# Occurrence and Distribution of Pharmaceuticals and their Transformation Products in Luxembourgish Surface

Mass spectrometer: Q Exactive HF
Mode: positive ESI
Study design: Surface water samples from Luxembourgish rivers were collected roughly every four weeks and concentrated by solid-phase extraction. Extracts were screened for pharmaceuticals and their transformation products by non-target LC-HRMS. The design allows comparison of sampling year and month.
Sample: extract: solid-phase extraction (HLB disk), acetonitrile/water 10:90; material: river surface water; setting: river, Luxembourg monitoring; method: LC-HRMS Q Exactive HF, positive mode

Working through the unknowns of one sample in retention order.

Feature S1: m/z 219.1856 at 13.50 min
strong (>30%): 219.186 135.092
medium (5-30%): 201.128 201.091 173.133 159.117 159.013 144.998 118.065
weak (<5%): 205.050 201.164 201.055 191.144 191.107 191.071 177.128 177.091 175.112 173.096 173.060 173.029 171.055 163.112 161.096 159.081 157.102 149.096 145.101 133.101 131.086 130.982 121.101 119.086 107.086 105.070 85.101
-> Ion formula probably C14H23N2+. This spectrum alone may not be enough to confirm it.
Fragment ions: 85.101: C6H13+; 105.070: C8H9+; 107.086: C8H11+; 118.065: C8H8N+; 119.086: C9H11+; 121.101: C9H13+; 131.086: C10H11+; 133.101: C10H13+; 135.092: C8H11N2+; 145.101: C11H13+; 159.117: C12H15+; 173.133: C13H17+; 219.186: C14H23N2+ precursor

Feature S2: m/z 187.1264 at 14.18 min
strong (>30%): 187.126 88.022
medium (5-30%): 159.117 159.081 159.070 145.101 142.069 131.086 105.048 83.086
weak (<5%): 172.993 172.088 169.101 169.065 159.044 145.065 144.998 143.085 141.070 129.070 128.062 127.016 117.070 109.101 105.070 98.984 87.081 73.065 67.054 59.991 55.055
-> Tentatively 3-cyclohexyl-1,1-dimethylthiourea, CN(C)C(=S)NC1CCCCC1 (C9H18N2S, [M+H]+).
Possible structures for C9H18N2S [M+H]+ (probability): 3-cyclohexyl-1,1-dimethylthiourea, CN(C)C(=S)NC1CCCCC1, p=52%; something else, p=48%
Fragment ions: 83.086: C6H11+; 88.022: C3H6NS+; 105.048: C3H9N2S+; 142.069: C7H12NS+; 187.126: C9H19N2S+ precursor

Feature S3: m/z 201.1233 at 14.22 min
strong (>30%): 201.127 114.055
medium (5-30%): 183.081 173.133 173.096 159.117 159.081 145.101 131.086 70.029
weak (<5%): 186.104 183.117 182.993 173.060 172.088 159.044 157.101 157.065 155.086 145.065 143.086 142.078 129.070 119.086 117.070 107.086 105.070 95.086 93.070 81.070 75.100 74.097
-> [M+H]+ of C9H16N2O3; a weak lead is dimorpholin-4-ylmethanone, O=C(N1CCOCC1)N1CCOCC1 or something close to it. Likely class: Oxazinanes.
Possible structures for C9H16N2O3 [M+H]+ (probability): dimorpholin-4-ylmethanone, O=C(N1CCOCC1)N1CCOCC1, p=32%; something else, p=68%
Fragment ions: 70.029: C3H4NO+; 74.097: C4H12N+; 114.055: C5H8NO2+

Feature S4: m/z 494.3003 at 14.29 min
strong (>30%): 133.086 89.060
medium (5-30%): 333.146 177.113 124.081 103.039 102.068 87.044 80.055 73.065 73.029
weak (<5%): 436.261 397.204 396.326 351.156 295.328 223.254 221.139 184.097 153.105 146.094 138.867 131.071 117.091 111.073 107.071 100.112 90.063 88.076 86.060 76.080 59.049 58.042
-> By mass alone: 133.086 C6H13O3+, 103.039 C4H7O3+, 89.060 C4H9O2+, 87.044 C4H7O2+, 73.065 C4H9O+, 73.029 C3H5O2+.

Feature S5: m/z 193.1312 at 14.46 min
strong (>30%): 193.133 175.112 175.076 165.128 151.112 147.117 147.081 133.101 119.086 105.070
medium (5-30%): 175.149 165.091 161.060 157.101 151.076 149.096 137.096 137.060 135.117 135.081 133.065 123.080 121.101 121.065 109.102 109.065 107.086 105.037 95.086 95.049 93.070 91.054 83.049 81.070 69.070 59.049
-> By mass alone: 109.102 C8H13+, 95.086 C7H11+, 83.049 C5H7O+, 81.070 C6H9+, 69.070 C5H9+, 59.049 C3H7O+.

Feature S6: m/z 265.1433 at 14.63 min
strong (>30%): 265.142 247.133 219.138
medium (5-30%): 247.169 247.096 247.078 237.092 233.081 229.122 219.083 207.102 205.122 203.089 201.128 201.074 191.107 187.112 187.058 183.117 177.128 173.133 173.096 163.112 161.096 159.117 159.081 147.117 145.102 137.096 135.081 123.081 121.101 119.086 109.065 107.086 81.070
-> [M+H]+ of C15H20O4; a weak lead is CC(C(=O)O)=C1CCC2(C)CCC(=O)C(C)C2C1=O or something close to it.
Possible structures for C15H20O4 [M+H]+ (probability): CC(C(=O)O)=C1CCC2(C)CCC(=O)C(C)C2C1=O, p=19%; something else, p=81%
Fragment ions: 81.070: C6H9+; 107.086: C8H11+; 109.065: C7H9O+; 119.086: C9H11+; 121.101: C9H13+; 123.081: C8H11O+; 135.081: C9H11O+; 137.096: C9H13O+; 145.102: C11H13+; 147.117: C11H15+; 159.081: C11H11O+; 159.117: C12H15+; 161.096: C11H13O+; 163.112: C11H15O+; 173.096: C12H13O+; 173.133: C13H17+; 177.128: C12H17O+; 183.117: C14H15+; 187.112: C13H15O+; 191.107: C12H15O2+; 201.128: C14H17O+; 205.122: C13H17O2+; 207.102: C12H15O3+; 219.138: C14H19O2+; 229.122: C15H17O2+; 247.133: C15H19O3+; 265.142: C15H21O4+ precursor

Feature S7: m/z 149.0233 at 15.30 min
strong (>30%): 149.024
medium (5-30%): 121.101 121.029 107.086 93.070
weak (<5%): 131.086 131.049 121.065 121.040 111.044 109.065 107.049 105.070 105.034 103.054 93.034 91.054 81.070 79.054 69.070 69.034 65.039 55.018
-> The ion is C8H5O3+.

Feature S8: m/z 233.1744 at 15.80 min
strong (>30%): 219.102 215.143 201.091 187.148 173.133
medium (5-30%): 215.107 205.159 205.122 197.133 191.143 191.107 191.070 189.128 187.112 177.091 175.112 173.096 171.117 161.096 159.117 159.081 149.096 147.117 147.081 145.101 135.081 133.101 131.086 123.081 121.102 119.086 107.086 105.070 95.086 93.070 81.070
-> Ion formula probably C12H25O4+. This spectrum alone may not be enough to confirm it.

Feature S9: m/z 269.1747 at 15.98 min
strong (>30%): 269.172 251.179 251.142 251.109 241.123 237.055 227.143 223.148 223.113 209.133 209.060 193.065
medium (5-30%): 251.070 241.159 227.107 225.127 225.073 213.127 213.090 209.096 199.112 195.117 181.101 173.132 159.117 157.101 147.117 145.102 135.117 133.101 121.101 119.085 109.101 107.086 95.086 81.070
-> Ion formula probably C15H25O4+.

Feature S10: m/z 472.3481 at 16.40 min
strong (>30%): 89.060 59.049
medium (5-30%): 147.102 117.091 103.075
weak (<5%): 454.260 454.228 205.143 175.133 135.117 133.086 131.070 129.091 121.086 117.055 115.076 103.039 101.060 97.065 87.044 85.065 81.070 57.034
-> C22H50NO9+; most likely C22H46O9 as [M+NH4]+. No structure assigned. Likely class: Organooxygen compounds.
Fragment ions: 59.049: C3H7O+; 87.044: C4H7O2+; 89.060: C4H9O2+; 103.075: C5H11O2+; 115.076: C6H11O2+; 117.091: C6H13O2+; 147.102: C7H15O3+

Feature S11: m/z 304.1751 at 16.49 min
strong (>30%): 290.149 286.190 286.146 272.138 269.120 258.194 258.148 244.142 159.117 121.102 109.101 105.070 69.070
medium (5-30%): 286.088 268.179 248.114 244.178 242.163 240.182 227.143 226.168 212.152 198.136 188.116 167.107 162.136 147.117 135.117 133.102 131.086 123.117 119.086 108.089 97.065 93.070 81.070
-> Ion formula probably C14H26NO6+. A better scan would help confirm this.

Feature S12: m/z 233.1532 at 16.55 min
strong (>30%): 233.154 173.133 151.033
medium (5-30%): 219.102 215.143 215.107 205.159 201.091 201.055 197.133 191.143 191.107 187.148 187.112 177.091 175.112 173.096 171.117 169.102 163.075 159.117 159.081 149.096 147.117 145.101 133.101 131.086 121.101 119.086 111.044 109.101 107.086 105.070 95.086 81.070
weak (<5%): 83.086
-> The ion is C15H21O2+.
Fragment ions: 81.070: C6H9+; 83.086: C6H11+; 95.086: C7H11+; 105.070: C8H9+; 107.086: C8H11+; 109.101: C8H13+; 111.044: C6H7O2+; 119.086: C9H11+; 121.101: C9H13+; 131.086: C10H11+; 133.101: C10H13+; 145.101: C11H13+; 147.117: C11H15+; 149.096: C10H13O+; 159.081: C11H11O+; 159.117: C12H15+; 163.075: C10H11O2+; 169.102: C13H13+; 171.117: C13H15+; 173.096: C12H13O+; 173.133: C13H17+; 175.112: C12H15O+; 177.091: C11H13O2+; 187.112: C13H15O+; 187.148: C14H19+; 191.107: C12H15O2+; 191.143: C13H19O+; 197.133: C15H17+; 205.159: C14H21O+; 215.143: C15H19O+; 233.154: C15H21O2+ precursor

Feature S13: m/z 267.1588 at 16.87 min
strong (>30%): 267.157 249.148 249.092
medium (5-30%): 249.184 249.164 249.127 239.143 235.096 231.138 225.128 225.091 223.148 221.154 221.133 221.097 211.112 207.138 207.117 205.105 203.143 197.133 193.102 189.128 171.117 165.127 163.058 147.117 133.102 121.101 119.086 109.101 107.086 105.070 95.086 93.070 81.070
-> The ion is C15H23O4+.

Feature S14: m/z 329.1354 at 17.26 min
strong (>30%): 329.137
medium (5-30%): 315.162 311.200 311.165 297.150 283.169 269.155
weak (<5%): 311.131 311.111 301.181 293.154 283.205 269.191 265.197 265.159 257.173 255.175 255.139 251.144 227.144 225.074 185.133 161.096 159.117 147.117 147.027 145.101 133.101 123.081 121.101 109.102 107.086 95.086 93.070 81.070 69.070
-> Ion formula probably C17H22NaO5+. Another ion of the same compound would help confirm this.

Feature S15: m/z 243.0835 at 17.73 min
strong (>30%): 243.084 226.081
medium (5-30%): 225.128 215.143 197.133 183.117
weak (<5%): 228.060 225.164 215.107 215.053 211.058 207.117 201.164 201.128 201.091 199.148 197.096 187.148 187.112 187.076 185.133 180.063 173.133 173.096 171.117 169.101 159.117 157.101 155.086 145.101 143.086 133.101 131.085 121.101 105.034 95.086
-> C15H15OS+; most likely C15H14OS as [M+H]+. No structure assigned.
Possible structures for C15H14OS [M+H]+ (probability): 9,9-dimethylthioxanthene 10-oxide, CC1(C)c2ccccc2S(=O)c2ccccc21, p=10%; 2,7-dimethyl-9H-thioxanthene 10-oxide, Cc1ccc2c(c1)Cc1cc(C)ccc1S2=O, p=7%; 2-ethyl-8-methyldibenzothiophene 5-oxide, CCc1ccc2c(c1)-c1cc(C)ccc1S2=O, p=4%; 1,2-dimethyl-9H-thioxanthene 10-oxide, Cc1ccc2c(c1C)Cc1ccccc1S2=O, p=4%; something else, p=75%
Fragment ions: 105.034: C7H5O+; 183.117: C14H15+; 226.081: C15H14S+•; 243.084: C15H15OS+ precursor

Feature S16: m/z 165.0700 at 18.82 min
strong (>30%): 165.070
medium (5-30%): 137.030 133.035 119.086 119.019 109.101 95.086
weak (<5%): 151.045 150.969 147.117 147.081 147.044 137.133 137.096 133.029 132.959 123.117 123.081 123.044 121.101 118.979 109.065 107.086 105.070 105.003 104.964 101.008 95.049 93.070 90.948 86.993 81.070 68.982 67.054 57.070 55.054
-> Ion formula probably C13H9+. Possibly formed in the source.
